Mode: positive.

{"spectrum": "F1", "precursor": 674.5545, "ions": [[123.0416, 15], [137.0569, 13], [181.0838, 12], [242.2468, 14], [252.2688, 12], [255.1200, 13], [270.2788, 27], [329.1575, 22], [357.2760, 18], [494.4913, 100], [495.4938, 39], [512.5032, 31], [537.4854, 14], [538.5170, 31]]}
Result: C38H76NO8+; most likely C38H75NO8 as [M+H]+. No structure assigned. Confidence 0.99. It comes off at 9.8 min.
Peak formulas, by exact mass: 538.5170 C34H68NO3+ | 537.4854 C34H65O4+ | 512.5032 C32H66NO3+ | 494.4913 C32H64NO2+ | 357.2760 C24H37O2+ | 329.1575 C16H25O7+ | 270.2788 C17H36NO+ | 252.2688 C17H34N+ | 242.2468 C15H32NO+

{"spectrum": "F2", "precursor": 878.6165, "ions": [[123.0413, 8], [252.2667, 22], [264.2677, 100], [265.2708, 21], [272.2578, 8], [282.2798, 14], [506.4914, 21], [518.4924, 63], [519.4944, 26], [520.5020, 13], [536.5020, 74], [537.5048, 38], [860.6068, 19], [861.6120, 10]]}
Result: Tentatively the lipid Hex2Cer 34:1;O3 (C46H87NO14, [M+H]+). A better scan would help confirm this. Confidence 0.83. It comes off at 9.8 min.
Peak formulas, by exact mass: 860.6068 C46H86NO13+ | 536.5020 C34H66NO3+ | 518.4924 C34H64NO2+ | 506.4914 C33H64NO2+ | 282.2798 C18H36NO+ | 272.2578 C16H34NO2+ | 264.2677 C18H34N+ | 252.2667 C17H34N+

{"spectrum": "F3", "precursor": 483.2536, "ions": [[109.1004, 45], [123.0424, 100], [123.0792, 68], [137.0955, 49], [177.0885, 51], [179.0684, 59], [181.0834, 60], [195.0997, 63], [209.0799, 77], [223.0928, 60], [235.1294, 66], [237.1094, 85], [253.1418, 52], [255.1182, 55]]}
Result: Small ions: 109.1004 C8H13+. Formula: undetermined. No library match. It comes off at 9.8 min.

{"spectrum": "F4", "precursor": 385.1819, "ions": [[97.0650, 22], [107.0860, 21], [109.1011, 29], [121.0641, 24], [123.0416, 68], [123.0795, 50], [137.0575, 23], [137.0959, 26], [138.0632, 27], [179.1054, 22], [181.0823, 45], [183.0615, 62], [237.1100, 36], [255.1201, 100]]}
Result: Small ions: 137.0959 C9H13O+, 109.1011 C8H13+, 107.0860 C8H11+, 97.0650 C6H9O+. Ranked ion formulas (unconfirmed): C17H30NaO8+ (92% of fragment height). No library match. It comes off at 9.9 min.

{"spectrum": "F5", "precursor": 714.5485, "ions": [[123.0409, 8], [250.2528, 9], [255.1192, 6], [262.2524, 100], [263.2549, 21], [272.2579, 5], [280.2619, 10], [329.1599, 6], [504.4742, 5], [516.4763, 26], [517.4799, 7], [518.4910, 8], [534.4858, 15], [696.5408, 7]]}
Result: Tentatively the lipid HexCer 34:2;O3 (C40H75NO9, [M+H]+). Confidence 0.50. It comes off at 9.9 min.
Peak formulas, by exact mass: 696.5408 C40H74NO8+ | 534.4858 C34H64NO3+ | 518.4910 C34H64NO2+ | 516.4763 C34H62NO2+ | 504.4742 C33H62NO2+ | 329.1599 C16H25O7+ | 280.2619 C18H34NO+ | 272.2579 C16H34NO2+ | 262.2524 C18H32N+ | 250.2528 C17H32N+

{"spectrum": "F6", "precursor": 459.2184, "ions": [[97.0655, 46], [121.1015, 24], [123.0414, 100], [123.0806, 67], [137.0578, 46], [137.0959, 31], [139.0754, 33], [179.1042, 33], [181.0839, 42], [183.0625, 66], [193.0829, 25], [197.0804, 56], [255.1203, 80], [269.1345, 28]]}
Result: Small ions: 137.0959 C9H13O+, 121.1015 C9H13+, 97.0655 C6H9O+. Ranked ion formulas (unconfirmed): C20H36NaO10+ (89% of fragment height). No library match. It comes off at 9.9 min.

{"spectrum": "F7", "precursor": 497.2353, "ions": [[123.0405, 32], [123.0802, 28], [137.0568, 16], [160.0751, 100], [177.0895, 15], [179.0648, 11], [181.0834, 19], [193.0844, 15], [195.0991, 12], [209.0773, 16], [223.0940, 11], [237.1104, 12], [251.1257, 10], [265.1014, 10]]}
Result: Formula: undetermined. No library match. It comes off at 9.9 min.

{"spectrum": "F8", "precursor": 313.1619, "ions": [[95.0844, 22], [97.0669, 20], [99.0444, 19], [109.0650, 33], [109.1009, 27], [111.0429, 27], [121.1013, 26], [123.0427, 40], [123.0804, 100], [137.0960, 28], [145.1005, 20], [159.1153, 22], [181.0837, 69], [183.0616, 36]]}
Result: Ion formula probably C14H26NaO6+. This ion alone may not settle the call. Confidence 0.61. It comes off at 10.0 min.
Peak formulas, by exact mass: 183.0616 C7H12NaO4+ | 181.0837 C8H14NaO3+ | 159.1153 C12H15+ | 145.1005 C11H13+ | 137.0960 C9H13O+ | 121.1013 C9H13+ | 111.0429 C6H7O2+ | 109.1009 C8H13+ | 109.0650 C7H9O+ | 99.0444 C5H7O2+ | 95.0844 C7H11+

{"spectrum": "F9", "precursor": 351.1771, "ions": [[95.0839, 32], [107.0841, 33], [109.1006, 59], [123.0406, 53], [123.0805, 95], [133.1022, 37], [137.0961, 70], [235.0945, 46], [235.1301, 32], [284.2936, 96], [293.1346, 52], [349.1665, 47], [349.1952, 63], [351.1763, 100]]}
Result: Ion formula probably C17H28NaO6+. A better scan would help confirm this. Confidence 0.72. It comes off at 10.0 min.
Peak formulas, by exact mass: 351.1763 C17H28NaO6+ precursor | 293.1346 C14H22NaO5+ | 235.1301 C12H20NaO3+ | 235.0945 C11H16NaO4+ | 137.0961 C9H13O+ | 109.1006 C8H13+

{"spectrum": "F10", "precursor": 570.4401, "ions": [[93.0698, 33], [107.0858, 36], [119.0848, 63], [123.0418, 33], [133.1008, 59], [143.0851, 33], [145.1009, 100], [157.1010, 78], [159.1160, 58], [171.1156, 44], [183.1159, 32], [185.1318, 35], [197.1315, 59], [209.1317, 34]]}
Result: Small ions: 171.1156 C13H15+, 159.1160 C12H15+, 157.1010 C12H13+, 145.1009 C11H13+, 143.0851 C11H11+, 133.1008 C10H13+, 119.0848 C9H11+, 107.0858 C8H11+, 93.0698 C7H9+. Ranked ion formulas (unconfirmed): C38H56N3O+ (96% of fragment height). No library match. It comes off at 10.0 min.

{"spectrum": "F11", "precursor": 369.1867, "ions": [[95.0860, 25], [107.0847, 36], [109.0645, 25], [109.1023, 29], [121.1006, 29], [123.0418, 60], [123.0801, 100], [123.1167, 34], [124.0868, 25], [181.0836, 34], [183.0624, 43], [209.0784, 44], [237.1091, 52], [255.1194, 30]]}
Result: C17H30NaO7+; most likely C17H30O7 as [M+Na]+. No structure assigned. Confidence 0.77. It comes off at 10.0 min.
Peak formulas, by exact mass: 255.1194 C11H20NaO5+ | 237.1091 C11H18NaO4+ | 209.0784 C9H14NaO4+ | 183.0624 C7H12NaO4+ | 181.0836 C8H14NaO3+ | 123.1167 C9H15+ | 121.1006 C9H13+ | 109.0645 C7H9O+ | 107.0847 C8H11+ | 95.0860 C7H11+

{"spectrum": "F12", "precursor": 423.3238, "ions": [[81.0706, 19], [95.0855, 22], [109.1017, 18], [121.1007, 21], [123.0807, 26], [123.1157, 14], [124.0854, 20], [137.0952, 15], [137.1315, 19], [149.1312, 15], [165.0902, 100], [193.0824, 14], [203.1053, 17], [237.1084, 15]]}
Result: Ion formula probably C29H43O2+. Confidence 0.84. It comes off at 10.0 min.
Chance of each structure: Vatiquinone, CC(C)=CCCC(C)=CCCC(C)=CCCC(C)(O)CCC1=C(C)C(=O)C(C)=C(C)C1=O as [M+H-H2O]+ (25%) | CC(C)=CCCC(C)=CC=CC(C)=CCCC1(C)CCc2c(C)c(O)c(C)c(C)c2O1 as [M+H]+ (10%) | other (65%)
Peak formulas, by exact mass: 203.1053 C13H15O2+ | 165.0902 C10H13O2+ | 149.1312 C11H17+ | 137.1315 C10H17+ | 137.0952 C9H13O+ | 123.1157 C9H15+ | 121.1007 C9H13+ | 109.1017 C8H13+ | 95.0855 C7H11+ | 81.0706 C6H9+

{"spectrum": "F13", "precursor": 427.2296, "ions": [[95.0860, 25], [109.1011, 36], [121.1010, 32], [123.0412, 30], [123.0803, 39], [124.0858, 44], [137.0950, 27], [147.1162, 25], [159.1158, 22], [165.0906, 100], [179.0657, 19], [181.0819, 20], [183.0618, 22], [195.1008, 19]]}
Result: Small ions: 159.1158 C12H15+, 147.1162 C11H15+, 124.0858 C6H10N3+, 121.1010 C9H13+, 109.1011 C8H13+, 95.0860 C7H11+. Formula: undetermined. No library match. It comes off at 10.1 min.

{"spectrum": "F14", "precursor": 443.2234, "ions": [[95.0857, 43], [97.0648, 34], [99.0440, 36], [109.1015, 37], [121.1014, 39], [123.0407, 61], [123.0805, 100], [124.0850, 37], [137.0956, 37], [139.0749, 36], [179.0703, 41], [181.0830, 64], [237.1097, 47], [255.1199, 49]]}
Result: Ion formula probably C20H36NaO9+. A better scan would help confirm this. Confidence 0.72. It comes off at 10.1 min.
Peak formulas, by exact mass: 255.1199 C11H20NaO5+ | 237.1097 C11H18NaO4+ | 181.0830 C8H14NaO3+ | 179.0703 C10H11O3+ | 139.0749 C8H11O2+ | 137.0956 C9H13O+ | 121.1014 C9H13+ | 109.1015 C8H13+ | 99.0440 C5H7O2+ | 97.0648 C6H9O+ | 95.0857 C7H11+

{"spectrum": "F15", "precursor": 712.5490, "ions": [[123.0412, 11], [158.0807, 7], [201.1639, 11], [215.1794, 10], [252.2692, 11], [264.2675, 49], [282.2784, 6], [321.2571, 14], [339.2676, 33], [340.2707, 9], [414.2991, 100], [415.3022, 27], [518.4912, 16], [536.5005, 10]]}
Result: Tentatively CCCCCC=CCC=CCCCCCCCC(=O)OC1CCC2(C)C(CCC3C2CC(O)C2(C)C(C(C)CCC(=O)NCC(=O)O)CCC32)C1 or a related isomer (C44H73NO6, [M+H]+). Class: Steroids and steroid derivatives. Confidence 0.64. It comes off at 10.1 min.
Chance of each structure for C44H73NO6 [M+H]+: CCCCCC=CCC=CCCCCCCCC(=O)OC1CCC2(C)C(CCC3C2CC(O)C2(C)C(C(C)CCC(=O)NCC(=O)O)CCC32)C1 (64%) | other (36%)
Peak formulas, by exact mass: 536.5005 C34H66NO3+ | 518.4912 C34H64NO2+ | 414.2991 C26H40NO3+ | 339.2676 C24H35O+ | 321.2571 C24H33+ | 282.2784 C18H36NO+ | 264.2675 C18H34N+ | 252.2692 C17H34N+ | 215.1794 C16H23+ | 201.1639 C15H21+ | 158.0807 C7H12NO3+

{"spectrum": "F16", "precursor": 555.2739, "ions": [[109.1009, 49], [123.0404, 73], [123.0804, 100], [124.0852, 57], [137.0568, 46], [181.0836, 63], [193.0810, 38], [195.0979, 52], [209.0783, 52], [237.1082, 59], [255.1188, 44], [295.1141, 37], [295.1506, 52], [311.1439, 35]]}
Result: Small ions: 109.1009 C8H13+. Formula: undetermined. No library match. It comes off at 10.1 min.

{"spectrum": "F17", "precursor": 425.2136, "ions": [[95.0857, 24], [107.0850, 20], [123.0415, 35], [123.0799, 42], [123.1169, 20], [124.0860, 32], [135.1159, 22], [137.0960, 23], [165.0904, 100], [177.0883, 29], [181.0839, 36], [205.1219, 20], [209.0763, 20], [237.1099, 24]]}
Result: C20H34NaO8+; most likely C20H34O8 as [M+Na]+. No structure assigned. A better scan would help confirm this. Confidence 0.84. It comes off at 10.2 min.
Peak formulas, by exact mass: 205.1219 C13H17O2+ | 181.0839 C8H14NaO3+ | 177.0883 C9H14NaO2+ | 165.0904 C10H13O2+ | 137.0960 C9H13O+ | 135.1159 C10H15+ | 123.1169 C9H15+ | 107.0850 C8H11+ | 95.0857 C7H11+

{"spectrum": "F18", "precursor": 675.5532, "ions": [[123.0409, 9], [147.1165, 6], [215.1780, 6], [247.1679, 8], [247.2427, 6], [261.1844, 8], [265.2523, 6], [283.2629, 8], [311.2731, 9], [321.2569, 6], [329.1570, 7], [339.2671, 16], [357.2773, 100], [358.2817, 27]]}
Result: C42H75O6+; most likely C42H74O6 as [M+H]+. No structure assigned. Class: Steroids and steroid derivatives. Confidence 0.86. It comes off at 10.2 min.
Chance of each structure for C42H74O6 [M+H]+: CCCCCCC(O)CCCCCCCCCCC(=O)OC1CCC2(C)C(CCC3C2CC(O)C2(C)C(C(C)CCC(=O)O)CCC32)C1 (in silico) (8%) | CCCCCCC(O)CCCCCCCCCCC(=O)OC1CCC2(C)C(C1)CC(O)C1C2CCC2(C)C(C(C)CCC(=O)O)CCC12 (in silico) (6%) | other (86%)
Peak formulas, by exact mass: 357.2773 C24H37O2+ | 339.2671 C24H35O+ | 321.2569 C24H33+ | 311.2731 C23H35+ | 283.2629 C18H35O2+ | 265.2523 C18H33O+ | 261.1844 C17H25O2+ | 247.2427 C18H31+ | 247.1679 C16H23O2+ | 215.1780 C16H23+ | 147.1165 C11H15+

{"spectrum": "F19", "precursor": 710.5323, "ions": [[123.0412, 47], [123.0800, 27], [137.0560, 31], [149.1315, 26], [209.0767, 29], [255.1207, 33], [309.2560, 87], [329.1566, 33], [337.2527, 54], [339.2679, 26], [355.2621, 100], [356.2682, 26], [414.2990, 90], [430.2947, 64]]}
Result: C44H72NO6+; most likely C44H71NO6 as [M+H]+. No structure assigned. Class: Steroids and steroid derivatives. A better scan would help confirm this. Confidence 0.90. It comes off at 10.2 min.
Chance of each structure for C44H71NO6 [M+H]+: CCCCCC=CCC=CCCCCCCCC(=O)OC1CCC2(C)C(CCC3C2CC(=O)C2(C)C(C(C)CCC(=O)NCC(=O)O)CCC32)C1 (in silico) (17%) | other (83%)
Peak formulas, by exact mass: 430.2947 C26H40NO4+ | 414.2990 C26H40NO3+ | 355.2621 C24H35O2+ | 339.2679 C24H35O+ | 337.2527 C24H33O+ | 309.2560 C23H33+ | 255.1207 C13H19O5+ | 149.1315 C11H17+

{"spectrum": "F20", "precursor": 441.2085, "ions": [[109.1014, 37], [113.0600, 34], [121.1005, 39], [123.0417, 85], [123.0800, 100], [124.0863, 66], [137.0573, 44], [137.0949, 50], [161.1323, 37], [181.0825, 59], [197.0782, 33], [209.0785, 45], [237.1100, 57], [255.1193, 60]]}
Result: C20H34NaO9+; most likely C20H34O9 as [M+Na]+. No structure assigned. A better scan would help confirm this. Confidence 0.77. It comes off at 10.3 min.
Peak formulas, by exact mass: 255.1193 C11H20NaO5+ | 209.0785 C9H14NaO4+ | 197.0782 C8H14NaO4+ | 181.0825 C8H14NaO3+ | 161.1323 C12H17+ | 137.0949 C9H13O+ | 137.0573 C6H10NaO2+ | 121.1005 C9H13+ | 113.0600 C6H9O2+ | 109.1014 C8H13+

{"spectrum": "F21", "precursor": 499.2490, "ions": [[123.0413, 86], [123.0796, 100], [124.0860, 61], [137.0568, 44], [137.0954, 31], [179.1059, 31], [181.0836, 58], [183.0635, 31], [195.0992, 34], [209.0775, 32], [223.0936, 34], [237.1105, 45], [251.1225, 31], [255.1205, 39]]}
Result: Ion formula probably C23H40NaO10+. Confidence 0.56. It comes off at 10.3 min.
Peak formulas, by exact mass: 223.0936 C10H16NaO4+ | 209.0775 C9H14NaO4+ | 195.0992 C9H16NaO3+ | 183.0635 C9H11O4+ | 181.0836 C8H14NaO3+ | 179.1059 C11H15O2+ | 137.0954 C9H13O+ | 137.0568 C6H10NaO2+

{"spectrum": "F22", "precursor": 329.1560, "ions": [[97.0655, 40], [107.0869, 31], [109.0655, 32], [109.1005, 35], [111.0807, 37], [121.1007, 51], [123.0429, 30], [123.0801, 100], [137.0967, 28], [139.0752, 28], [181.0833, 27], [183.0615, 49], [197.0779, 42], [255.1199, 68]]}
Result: Ion formula probably C16H25O7+. This spectrum alone may not be enough to confirm it. Confidence 0.56. It comes off at 10.3 min.
Chance of each structure for C16H24O7 [M+H]+: Rhododendrin, CC(CCc1ccc(O)cc1)OC1OC(CO)C(O)C(O)C1O (20%) | CC(O)CCc1ccc(OC2OC(CO)C(O)C(O)C2O)cc1 (5%) | other (75%)
Peak formulas, by exact mass: 139.0752 C8H11O2+ | 121.1007 C9H13+ | 111.0807 C7H11O+ | 109.1005 C8H13+ | 109.0655 C7H9O+ | 97.0655 C6H9O+

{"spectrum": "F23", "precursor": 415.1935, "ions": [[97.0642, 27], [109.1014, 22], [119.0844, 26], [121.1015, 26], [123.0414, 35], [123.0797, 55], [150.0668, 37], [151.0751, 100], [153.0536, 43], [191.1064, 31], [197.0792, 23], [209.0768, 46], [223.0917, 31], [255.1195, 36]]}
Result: Small ions: 121.1015 C9H13+, 119.0844 C9H11+, 109.1014 C8H13+. Formula: undetermined. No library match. It comes off at 10.3 min.

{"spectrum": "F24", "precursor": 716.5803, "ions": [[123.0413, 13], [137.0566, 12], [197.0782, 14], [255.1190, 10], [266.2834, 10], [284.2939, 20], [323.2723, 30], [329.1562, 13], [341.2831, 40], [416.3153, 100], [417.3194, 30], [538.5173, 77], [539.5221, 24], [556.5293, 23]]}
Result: C44H78NO6+; most likely C44H77NO6 as [M+H]+. No structure assigned. Confidence 0.79. It comes off at 10.4 min.
Chance of each structure for C44H77NO6 [M+H]+: CCCCCCC(O)CCCCCCCCCCC(=O)OC1CCC2(C)C(CCC3C2CCC2(C)C(C(C)CCC(=O)NCC(=O)O)CCC32)C1 (in silico) (16%) | CCCCCCC(O)CCCCCCCCCCC(=O)OC1CC2C(CCC3CCCCC32C)C2CCC(C(C)CCC(=O)NCC(=O)O)C12C (in silico) (4%) | other (80%)
Peak formulas, by exact mass: 556.5293 C34H70NO4+ | 538.5173 C34H68NO3+ | 416.3153 C26H42NO3+ | 341.2831 C24H37O+ | 323.2723 C24H35+ | 284.2939 C18H38NO+ | 266.2834 C18H36N+

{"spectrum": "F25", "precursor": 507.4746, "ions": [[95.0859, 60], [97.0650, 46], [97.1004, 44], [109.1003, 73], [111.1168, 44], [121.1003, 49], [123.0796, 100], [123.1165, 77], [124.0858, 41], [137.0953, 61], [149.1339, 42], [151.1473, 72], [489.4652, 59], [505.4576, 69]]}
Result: Neutral losses: H2O to 489.4652. Ranked ion formulas (unconfirmed): C33H63O3+ (74% of fragment height). The first would be C33H62O3 as [M+H]+. Under C33H63O3+: peaks explained: 489.4652 C33H61O2+, 151.1473 C11H19+, 137.0953 C9H13O+, 123.1165 C9H15+, 121.1003 C9H13+, 111.1168 C8H15+, 109.1003 C8H13+, 97.1004 C7H13+, 97.0650 C6H9O+, 95.0859 C7H11+. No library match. It comes off at 10.4 min.

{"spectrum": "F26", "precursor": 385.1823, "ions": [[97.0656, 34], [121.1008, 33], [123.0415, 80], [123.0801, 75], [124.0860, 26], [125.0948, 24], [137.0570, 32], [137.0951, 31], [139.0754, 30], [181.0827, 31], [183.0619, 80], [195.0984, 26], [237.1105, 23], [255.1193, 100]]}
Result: Small ions: 121.1008 C9H13+. Ranked ion formulas (unconfirmed): C17H30NaO8+ (87% of fragment height). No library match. It comes off at 10.4 min.

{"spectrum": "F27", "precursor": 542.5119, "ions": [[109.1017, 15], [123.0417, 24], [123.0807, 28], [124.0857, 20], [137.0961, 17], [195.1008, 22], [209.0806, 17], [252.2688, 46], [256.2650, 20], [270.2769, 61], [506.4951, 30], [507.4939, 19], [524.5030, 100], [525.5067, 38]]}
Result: C33H68NO4+; most likely C33H67NO4 as [M+H]+. No structure assigned. Class: Sphingolipids. Confidence 0.99. It comes off at 10.4 min.
Peak formulas, by exact mass: 524.5030 C33H66NO3+ | 270.2769 C17H36NO+ | 252.2688 C17H34N+ | 137.0961 C9H13O+ | 109.1017 C8H13+

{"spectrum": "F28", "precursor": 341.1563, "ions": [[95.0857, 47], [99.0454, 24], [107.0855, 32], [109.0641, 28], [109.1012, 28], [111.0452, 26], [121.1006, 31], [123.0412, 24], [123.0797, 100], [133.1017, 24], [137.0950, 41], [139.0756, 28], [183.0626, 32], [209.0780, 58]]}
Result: Ion formula probably C15H26NaO7+. This ion alone may not settle the call. Confidence 0.69. It comes off at 10.4 min.
Peak formulas, by exact mass: 209.0780 C9H14NaO4+ | 183.0626 C7H12NaO4+ | 139.0756 C8H11O2+ | 137.0950 C9H13O+ | 133.1017 C10H13+ | 121.1006 C9H13+ | 109.1012 C8H13+ | 109.0641 C7H9O+ | 107.0855 C8H11+ | 95.0857 C7H11+

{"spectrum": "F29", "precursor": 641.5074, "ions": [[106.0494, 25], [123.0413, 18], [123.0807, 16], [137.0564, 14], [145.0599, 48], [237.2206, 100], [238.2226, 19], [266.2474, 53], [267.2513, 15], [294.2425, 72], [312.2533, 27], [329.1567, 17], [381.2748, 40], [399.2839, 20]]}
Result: C36H69N2O7+; most likely C36H68N2O7 as [M+H]+. No structure assigned. Class: Carboxylic acids and derivatives. Confidence 0.98. It comes off at 10.5 min.
Chance of each structure for C36H68N2O7 [M+H]+: NAGlySer 15:0/16:0, CCCCCCCCCCCCCCC(=O)OC(CCCCCCCC)CCCCCCC(=O)NCC(=O)NC(CO)C(=O)O (23%) | CC(C)CCCCCCCCCCCC(=O)OC(CCCCCCCCCCC(C)C)CC(=O)NCC(=O)NC(CO)C(=O)O (18%) | Topostin D (D640), CCCCCCCCCCCCCC(CC(=O)NCC(=O)NC(CO)C(=O)O)OC(=O)CCCCCCCCCCCC(C)C (11%) | other (48%)
Peak formulas, by exact mass: 399.2839 C21H39N2O5+ | 381.2748 C21H37N2O4+ | 329.1567 C16H25O7+ | 312.2533 C18H34NO3+ | 294.2425 C18H32NO2+ | 266.2474 C17H32NO+ | 237.2206 C16H29O+ | 145.0599 C5H9N2O3+ | 106.0494 C3H8NO3+

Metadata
Source given for the study: Homo sapiens
Mass spectrometer: maXis
Extract: ethanol
Method: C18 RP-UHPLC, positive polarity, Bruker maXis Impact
Study: CIAO C18-LC-MS/MS Positive Polarity
Tags: fecal, plasma, food
MassIVE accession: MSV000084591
